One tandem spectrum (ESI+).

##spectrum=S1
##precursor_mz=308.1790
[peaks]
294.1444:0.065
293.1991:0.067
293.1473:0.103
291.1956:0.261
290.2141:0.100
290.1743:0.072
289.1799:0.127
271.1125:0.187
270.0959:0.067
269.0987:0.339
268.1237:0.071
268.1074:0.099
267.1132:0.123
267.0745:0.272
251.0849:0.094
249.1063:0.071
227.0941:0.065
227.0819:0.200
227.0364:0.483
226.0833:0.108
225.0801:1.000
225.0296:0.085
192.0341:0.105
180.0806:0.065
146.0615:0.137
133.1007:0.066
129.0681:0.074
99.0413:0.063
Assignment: Low-mass fragments fit 133.1007 C10H13+. Retention time: 4.2 min.

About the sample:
Species: Lecanicillium psalliotae
Instrument: Xevo TQ MS
Sample metadata: medium: white rice; strain: H35
Data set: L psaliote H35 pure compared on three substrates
